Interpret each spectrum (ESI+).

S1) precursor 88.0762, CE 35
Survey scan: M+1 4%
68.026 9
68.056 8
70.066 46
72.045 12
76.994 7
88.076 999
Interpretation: Mass differences fit H2O to 70.066. By mass alone: 72.045 C3H6NO+. Retention time: 628 s.

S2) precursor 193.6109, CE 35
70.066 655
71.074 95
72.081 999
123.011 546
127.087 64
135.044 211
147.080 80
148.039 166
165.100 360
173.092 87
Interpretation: Reads as multiply charged ion. This ion alone may not settle the call. (p = 0.90) The spectrum may be mixed. Retention time: 628 s.

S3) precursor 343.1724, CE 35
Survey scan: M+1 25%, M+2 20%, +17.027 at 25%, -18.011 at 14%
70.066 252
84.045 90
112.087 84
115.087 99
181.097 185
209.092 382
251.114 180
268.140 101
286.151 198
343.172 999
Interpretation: Likely formula C13H22N6O5 ([M+H]+, ion C13H23N6O5+). (p = 0.81). Retention time: 619 s.
Peak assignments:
70.066: C4H8N+
84.045: C4H6NO+
112.087: C5H10N3+
115.087: C5H11N2O+
181.097: C9H13N2O2+ (C4H10N4O3 lost)
209.092: C10H13N2O3+ (C3H10N4O2 lost)
251.114: C11H15N4O3+ (C2H8N2O2 lost)
268.140: C11H18N5O3+ (C2H5NO2 lost)
286.151: C11H20N5O4+ (C2H3NO lost)
343.172: precursor

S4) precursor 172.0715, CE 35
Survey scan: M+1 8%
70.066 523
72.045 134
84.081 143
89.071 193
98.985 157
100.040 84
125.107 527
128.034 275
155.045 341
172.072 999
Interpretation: Tentative composition C6H10N3O3+. (p = 0.63). Retention time: 632 s.
Peak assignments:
70.066: C4H8N+ (C2H2N2O3 lost)
72.045: C3H6NO+ (C3H4N2O2 lost)
84.081: C5H10N+ (CN2O3 lost)
89.071: C3H9N2O+ (C3HNO2 lost)
100.040: C4H6NO2+ (C2H4N2O lost)
128.034: C5H6NO3+ (CH4N2 lost)
155.045: C6H7N2O3+ (NH3 lost)
172.072: precursor

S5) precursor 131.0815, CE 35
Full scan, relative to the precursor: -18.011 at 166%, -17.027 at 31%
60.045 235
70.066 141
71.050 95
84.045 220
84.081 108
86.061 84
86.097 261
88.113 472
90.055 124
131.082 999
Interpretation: Ion formula C5H11N2O2+; adduct and structure open. (p = 0.94). Retention time: 616 s.
Peak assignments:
60.045: C2H6NO+ (C3H5NO lost)
70.066: C4H8N+ (CH3NO2 lost)
71.050: C4H7O+ (CH4N2O lost)
84.045: C4H6NO+ (CH5NO lost)
86.061: C4H8NO+ (CH3NO lost)
90.055: C3H8NO2+ (C2H3N lost)
131.082: precursor

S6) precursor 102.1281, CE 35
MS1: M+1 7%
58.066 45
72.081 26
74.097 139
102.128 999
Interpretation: [M+H]+ of C6H15N; best candidate, uncertain: Triethylamine, CCN(CC)CC. Class: Organonitrogen compounds. (p = 0.55). Retention time: 632 s.
Candidates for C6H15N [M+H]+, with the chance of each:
Triethylamine, CCN(CC)CC, p=0.55
something else, p=0.45
Peak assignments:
58.066: C3H8N+ (C3H8 lost)
72.081: C4H10N+ (C2H6 lost)
74.097: C4H12N+ (C2H4 lost)
102.128: precursor

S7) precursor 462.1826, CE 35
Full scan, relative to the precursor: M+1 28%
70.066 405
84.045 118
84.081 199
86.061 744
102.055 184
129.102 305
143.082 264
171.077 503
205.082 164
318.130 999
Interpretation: By mass alone: 171.077 C7H11N2O3+, 143.082 C6H11N2O2+, 129.102 C6H13N2O+, 102.055 C4H8NO2+, 86.061 C4H8NO+, 84.081 C5H10N+, 84.045 C4H6NO+. Often a marker: 84.081 (lysine or pipecolate immonium); isomers are possible. Formula candidates: C17H28N5O10+ (score 0.46, explains 83%). Retention time: 623 s.

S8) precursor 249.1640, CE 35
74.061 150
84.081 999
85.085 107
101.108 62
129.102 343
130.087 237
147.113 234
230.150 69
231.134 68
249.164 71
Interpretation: Likely formula C10H21N3O4 ([M+H]+, ion C10H22N3O4+). Class: Carboxylic acids and derivatives. The selected precursor is its M+1 isotope peak. (p = 0.86) The spectrum may be mixed. Retention time: 618 s.

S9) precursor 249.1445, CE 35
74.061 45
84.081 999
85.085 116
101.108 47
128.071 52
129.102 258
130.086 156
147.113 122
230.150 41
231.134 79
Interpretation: Likely formula C10H20N2O5 ([M+H]+, ion C10H21N2O5+). Class: Carboxylic acids and derivatives. (p = 0.87) The spectrum may be mixed. Retention time: 631 s.
Candidates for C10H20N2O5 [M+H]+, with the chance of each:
NCCCCC(NC(=O)CC(O)CO)C(=O)O (in silico), p=0.09
CC(O)C(O)C(=O)NC(CCCCN)C(=O)O (in silico), p=0.04
something else, p=0.87
Peak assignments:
74.061: C3H8NO+ (C7H13NO4 lost)
84.081: C5H10N+ (C5H11NO5 lost)
101.108: C5H13N2+ (C5H8O5 lost)
128.071: C6H10NO2+ (C4H11NO3 lost)
129.102: C6H13N2O+ (C4H8O4 lost)
130.086: C6H12NO2+ (C4H9NO3 lost)
147.113: C6H15N2O2+ (C4H6O3 lost)
231.134: C10H19N2O4+ (H2O lost)

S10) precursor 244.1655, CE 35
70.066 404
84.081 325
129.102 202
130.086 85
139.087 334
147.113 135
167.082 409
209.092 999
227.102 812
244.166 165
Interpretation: Ion formula C11H22N3O3+; adduct and structure open. A better scan would help confirm this. The spectrum may be mixed. Retention time: 626 s.

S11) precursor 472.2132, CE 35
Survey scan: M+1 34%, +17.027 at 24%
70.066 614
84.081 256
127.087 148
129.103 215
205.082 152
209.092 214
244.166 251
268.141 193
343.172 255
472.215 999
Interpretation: Mass differences fit C5H7NO3 to 343.172. Formula candidates: C17H34N3O12+ (score 0.70, explains 88%). If right, neutral C17H33N3O12, [M+H]+. If C17H34N3O12+: peaks explained: 343.172 C12H27N2O9+, 268.141 C10H22NO7+, 244.166 C11H22N3O3+, 209.092 C10H13N2O3+, 205.082 C7H13N2O5+, 129.103 C6H13N2O+, 127.087 C6H11N2O+, 84.081 C5H10N+, 70.066 C4H8N+. Retention time: 626 s.

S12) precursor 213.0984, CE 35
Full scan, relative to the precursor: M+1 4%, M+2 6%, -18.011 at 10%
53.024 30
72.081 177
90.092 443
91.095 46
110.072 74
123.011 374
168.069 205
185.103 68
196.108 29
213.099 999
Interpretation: Ion formula C7H18NO4S+; adduct and structure open. Class: Organic sulfonic acids and derivatives. The selected precursor is its M+1 isotope peak. (p = 0.98). Retention time: 633 s.

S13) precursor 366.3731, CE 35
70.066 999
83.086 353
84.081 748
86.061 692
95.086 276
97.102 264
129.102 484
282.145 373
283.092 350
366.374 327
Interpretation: Likely formula C24H47NO ([M+H]+, ion C24H48NO+). (p = 0.75) The spectrum may be mixed. Retention time: 640 s.
Peak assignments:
70.066: C4H8N+
83.086: C6H11+
84.081: C5H10N+
86.061: C4H8NO+
95.086: C7H11+
97.102: C7H13+
366.374: precursor

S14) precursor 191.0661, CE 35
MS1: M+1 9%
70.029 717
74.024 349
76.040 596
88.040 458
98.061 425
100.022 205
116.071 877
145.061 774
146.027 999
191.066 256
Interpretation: Likely formula C6H10N2O5 ([M+H]+, ion C6H11N2O5+). (p = 0.99). Retention time: 614 s.
Candidates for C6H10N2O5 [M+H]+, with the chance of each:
NC(CC(=O)O)C(=O)NCC(=O)O, p=0.08
H-ASP(GLY-OH)-OH, NC(CC(=O)NCC(=O)O)C(=O)O, p=0.05
something else, p=0.87
Peak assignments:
70.029: C3H4NO+ (C3H7NO4 lost)
74.024: C2H4NO2+ (C4H7NO3 lost)
76.040: C2H6NO2+ (C4H5NO3 lost)
88.040: C3H6NO2+ (C3H5NO3 lost)
98.061: C5H8NO+ (CH3NO4 lost)
116.071: C5H10NO2+ (CHNO3 lost)
145.061: C5H9N2O3+ (CH2O2 lost)
191.066: precursor

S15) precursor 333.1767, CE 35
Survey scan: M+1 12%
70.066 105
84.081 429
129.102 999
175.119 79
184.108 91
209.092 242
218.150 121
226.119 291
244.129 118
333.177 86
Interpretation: Tentatively Asp-Lys-Ala, CC(NC(=O)C(CCCCN)NC(=O)C(N)CC(=O)O)C(=O)O or a related isomer (C13H24N4O6, [M+H]+). Class: Polypeptides. (p = 0.51). Retention time: 624 s.
Candidates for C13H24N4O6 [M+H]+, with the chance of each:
Asp-Lys-Ala, CC(NC(=O)C(CCCCN)NC(=O)C(N)CC(=O)O)C(=O)O, p=0.14
aspartylalanyllysine, CC(NC(=O)C(N)CC(=O)O)C(=O)NC(CCCCN)C(=O)O, p=0.05
something else, p=0.81
Peak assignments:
70.066: C4H8N+
84.081: C5H10N+
129.102: C6H13N2O+
175.119: C6H15N4O2+ (C7H10O4 lost)
184.108: C8H14N3O2+ (C5H11NO4 lost)
209.092: C10H13N2O3+ (C3H12N2O3 lost)
218.150: C9H20N3O3+ (C4H5NO3 lost)
226.119: C10H16N3O3+ (C3H9NO3 lost)
244.129: C10H18N3O4+ (C3H7NO2 lost)
333.177: precursor

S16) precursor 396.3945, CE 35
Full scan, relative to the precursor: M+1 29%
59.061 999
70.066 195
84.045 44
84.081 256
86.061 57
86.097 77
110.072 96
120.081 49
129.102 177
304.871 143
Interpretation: Tentative composition C24H50N3O+. This ion alone may not settle the call. (p = 0.83). Retention time: 627 s.
Peak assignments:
59.061: C2H7N2+
70.066: C4H8N+
84.045: C4H6NO+
84.081: C5H10N+
86.061: C4H8NO+
86.097: C5H12N+
110.072: C5H8N3+
120.081: C8H10N+
129.102: C6H13N2O+

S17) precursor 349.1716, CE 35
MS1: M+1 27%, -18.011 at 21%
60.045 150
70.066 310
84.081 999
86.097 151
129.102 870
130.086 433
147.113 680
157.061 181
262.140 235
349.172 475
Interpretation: Tentatively aspartylseryllysine, NCCCCC(NC(=O)C(CO)NC(=O)C(N)CC(=O)O)C(=O)O or a related isomer (C13H24N4O7, [M+H]+). Class: Polypeptides. (p = 0.51). Retention time: 629 s.
Candidates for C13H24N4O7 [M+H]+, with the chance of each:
Ser-Asp-Lys, NCCCCC(NC(=O)C(CC(=O)O)NC(=O)C(N)CO)C(=O)O, p=0.30
aspartylseryllysine, NCCCCC(NC(=O)C(CO)NC(=O)C(N)CC(=O)O)C(=O)O, p=0.05
something else, p=0.65
Peak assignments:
60.045: C2H6NO+
70.066: C4H8N+
84.081: C5H10N+
86.097: C5H12N+
129.102: C6H13N2O+
130.086: C6H12NO2+
147.113: C6H15N2O2+
157.061: C6H9N2O3+ (C7H16N2O4 lost)
262.140: C10H20N3O5+ (C3H5NO2 lost)
349.172: precursor

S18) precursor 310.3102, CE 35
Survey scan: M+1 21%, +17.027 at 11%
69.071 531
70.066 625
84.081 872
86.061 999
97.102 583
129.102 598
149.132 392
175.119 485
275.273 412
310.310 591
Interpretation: Ion formula C20H40NO+; adduct and structure open. (p = 0.99). Retention time: 638 s.
Peak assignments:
69.071: C5H9+
70.066: C4H8N+
84.081: C5H10N+
86.061: C4H8NO+
97.102: C7H13+
149.132: C11H17+ (C9H23NO lost)
275.273: C20H35+ (H2O + NH3 lost)
310.310: precursor

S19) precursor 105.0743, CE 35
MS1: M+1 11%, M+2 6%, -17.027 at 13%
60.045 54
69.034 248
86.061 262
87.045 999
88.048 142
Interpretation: [M+H]+ of C4H9NO2; best candidate, uncertain: gamma-Aminobutyric acid, NCCCC(=O)O. The selected precursor is its M+1 isotope peak. (p = 0.64). Retention time: 614 s.

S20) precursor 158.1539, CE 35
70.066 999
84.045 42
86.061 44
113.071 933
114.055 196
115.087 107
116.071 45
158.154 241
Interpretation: Tentative composition C9H20NO+. Retention time: 614 s.

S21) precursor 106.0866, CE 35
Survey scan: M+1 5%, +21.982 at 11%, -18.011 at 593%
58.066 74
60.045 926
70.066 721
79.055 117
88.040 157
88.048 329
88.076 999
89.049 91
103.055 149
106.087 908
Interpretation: Likely Diethanolamine, OCCNCCO (C4H11NO2, [M+H]+). Class: Organonitrogen compounds. (p = 0.86). Retention time: 621 s.
Candidates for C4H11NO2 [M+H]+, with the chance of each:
Diethanolamine, OCCNCCO, p=0.86
something else, p=0.14
Peak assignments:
58.066: C3H8N+ (CH4O2 lost)
60.045: C2H6NO+ (C2H6O lost)
70.066: C4H8N+ (2 H2O lost)
88.076: C4H10NO+ (H2O lost)
106.087: precursor

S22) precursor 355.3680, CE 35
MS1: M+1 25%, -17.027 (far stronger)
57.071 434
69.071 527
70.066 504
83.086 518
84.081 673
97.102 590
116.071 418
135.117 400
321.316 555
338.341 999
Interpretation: Ion formula C22H47N2O+; adduct and structure open. (p = 0.93). Retention time: 637 s.
Peak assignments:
57.071: C4H9+
69.071: C5H9+
70.066: C4H8N+
83.086: C6H11+
84.081: C5H10N+
97.102: C7H13+
135.117: C10H15+

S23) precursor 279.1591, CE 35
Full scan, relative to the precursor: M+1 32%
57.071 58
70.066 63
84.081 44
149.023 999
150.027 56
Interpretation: Tentatively Dibutyl phthalate, CCCCOC(=O)c1ccccc1C(=O)OCCCC or a related isomer (C16H22O4, [M+H]+). Class: Benzene and substituted derivatives. A better scan would help confirm this. (p = 0.63). Retention time: 624 s.
Candidates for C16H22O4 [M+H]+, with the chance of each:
Dibutyl phthalate, CCCCOC(=O)c1ccccc1C(=O)OCCCC, p=0.63
Diisobutyl phthalate, CC(C)COC(=O)c1ccccc1C(=O)OCC(C)C, p=0.07
something else, p=0.30
Peak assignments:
57.071: C4H9+
149.023: C8H5O3+ (C8H18O lost)

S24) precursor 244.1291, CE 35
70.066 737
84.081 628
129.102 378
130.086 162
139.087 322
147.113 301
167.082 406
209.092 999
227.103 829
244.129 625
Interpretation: Tentative composition C10H18N3O4+. (p = 0.81) The spectrum may be mixed. Retention time: 620 s.
Peak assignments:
70.066: C4H8N+ (C6H10N2O4 lost)
84.081: C5H10N+ (C5H8N2O4 lost)
129.102: C6H13N2O+ (C4H5NO3 lost)
130.086: C6H12NO2+ (C4H6N2O2 lost)
139.087: C7H11N2O+ (C3H7NO3 lost)
147.113: C6H15N2O2+ (C4H3NO2 lost)
167.082: C8H11N2O2+ (C2H7NO2 lost)
209.092: C10H13N2O3+ (H2O + NH3 lost)
227.103: C10H15N2O4+ (NH3 lost)
244.129: precursor

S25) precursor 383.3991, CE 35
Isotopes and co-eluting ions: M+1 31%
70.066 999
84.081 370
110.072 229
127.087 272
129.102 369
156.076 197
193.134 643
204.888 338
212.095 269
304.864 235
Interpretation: Tentative composition C24H51N2O+. This ion alone may not settle the call. Retention time: 629 s.

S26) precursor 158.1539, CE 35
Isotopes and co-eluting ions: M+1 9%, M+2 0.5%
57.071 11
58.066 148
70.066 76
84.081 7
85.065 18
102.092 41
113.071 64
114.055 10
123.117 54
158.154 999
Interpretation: Likely 2,2,6,6-Tetramethyl-4-piperidinol, CC1(C)CC(O)CC(C)(C)N1 (C9H19NO, [M+H]+). (p = 0.73). Retention time: 635 s.
Candidates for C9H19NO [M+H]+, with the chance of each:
2,2,6,6-Tetramethyl-4-piperidinol, CC1(C)CC(O)CC(C)(C)N1, p=0.73
something else, p=0.27
Peak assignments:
57.071: C4H9+ (C5H11NO lost)
58.066: C3H8N+ (C6H12O lost)
70.066: C4H8N+ (C5H12O lost)
84.081: C5H10N+ tetrahydropyridinium (piperidine type)
85.065: C5H9O+ (C4H11N lost)
102.092: C5H12NO+ (C4H8 lost)
123.117: C9H15+ (H2O + NH3 lost)
158.154: precursor

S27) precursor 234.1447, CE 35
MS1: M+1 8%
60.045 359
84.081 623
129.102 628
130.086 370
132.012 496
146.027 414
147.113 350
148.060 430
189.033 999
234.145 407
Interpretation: Likely formula C9H19N3O4 ([M+H]+, ion C9H20N3O4+). Class: Carboxylic acids and derivatives. (p = 0.98). Retention time: 639 s.
Peak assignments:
60.045: C2H6NO+ (C7H14N2O3 lost)
84.081: C5H10N+ (C4H10N2O4 lost)
129.102: C6H13N2O+ (C3H7NO3 lost)
130.086: C6H12NO2+ (C3H8N2O2 lost)
147.113: C6H15N2O2+ (C3H5NO2 lost)
148.060: C5H10NO4+ (C4H10N2 lost)
234.145: precursor

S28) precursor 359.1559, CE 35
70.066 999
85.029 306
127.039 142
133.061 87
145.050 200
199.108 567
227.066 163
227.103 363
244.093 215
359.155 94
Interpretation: Likely Pro-Glu-Asn, NC(=O)CC(NC(=O)C(CCC(=O)O)NC(=O)C1CCCN1)C(=O)O or a close isomer (C14H22N4O7, [M+H]+). Class: Peptidomimetics. (p = 0.72). Retention time: 612 s.
Candidates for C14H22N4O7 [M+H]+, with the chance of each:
Pro-Glu-Asn, NC(=O)CC(NC(=O)C(CCC(=O)O)NC(=O)C1CCCN1)C(=O)O, p=0.72
something else, p=0.28
Peak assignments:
70.066: C4H8N+
85.029: C4H5O2+
127.039: C6H7O3+
133.061: C4H9N2O3+
145.050: C6H9O4+
199.108: C9H15N2O3+ (C5H8N2O4 lost)
227.066: C9H11N2O5+ (C5H12N2O2 lost)
227.103: C10H15N2O4+ (C4H8N2O3 lost)
244.093: C9H14N3O5+ (C5H9NO2 lost)
359.155: precursor

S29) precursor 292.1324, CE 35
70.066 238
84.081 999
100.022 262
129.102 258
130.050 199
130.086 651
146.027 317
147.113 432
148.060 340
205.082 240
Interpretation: Likely formula C11H21N3O4S ([M+H]+, ion C11H22N3O4S+). Class: Carboxylic acids and derivatives. (p = 0.71) The spectrum may be mixed. Retention time: 624 s.
Peak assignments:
70.066: C4H8N+
84.081: C5H10N+
100.022: C4H6NS+ (C7H16N2O4 lost)
129.102: C6H13N2O+ (C5H9NO3S lost)
130.050: C5H8NO3+ (C6H14N2OS lost)
130.086: C6H12NO2+ (C5H10N2O2S lost)
146.027: C5H8NO2S+ (C6H14N2O2 lost)
147.113: C6H15N2O2+ (C5H7NO2S lost)
148.060: C5H10NO4+ (C6H12N2S lost)

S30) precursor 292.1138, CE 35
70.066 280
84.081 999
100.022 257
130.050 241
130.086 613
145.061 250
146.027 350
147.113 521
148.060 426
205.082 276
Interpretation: Tentative composition C10H18N3O7+. (p = 0.58) The spectrum may be mixed. Retention time: 626 s.
Candidates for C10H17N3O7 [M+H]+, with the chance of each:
Ser-Gly-Glu, NC(CO)C(=O)NCC(=O)NC(CCC(=O)O)C(=O)O, p=0.20
something else, p=0.80
Peak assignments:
70.066: C4H8N+
84.081: C5H10N+
130.050: C5H8NO3+ (C5H10N2O4 lost)
130.086: C6H12NO2+ (C4H6N2O5 lost)
145.061: C5H9N2O3+ (C5H9NO4 lost)
147.113: C6H15N2O2+ (C4H3NO5 lost)
148.060: C5H10NO4+ (C5H8N2O3 lost)
205.082: C7H13N2O5+ (C3H5NO2 lost)

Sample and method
Species: Bacteroides thetaiotaomicron
Acquired on: Thermo Q-Exactive HF
Study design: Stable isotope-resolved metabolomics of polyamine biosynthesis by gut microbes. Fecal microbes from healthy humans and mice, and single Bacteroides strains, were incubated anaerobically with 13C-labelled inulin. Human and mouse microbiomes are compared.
Strain: ATCC 29148
Treatment: 13C-labelled inulin tracer
Method: HILIC-HRMS
Material: microbial cells
Time: 24 h
Study: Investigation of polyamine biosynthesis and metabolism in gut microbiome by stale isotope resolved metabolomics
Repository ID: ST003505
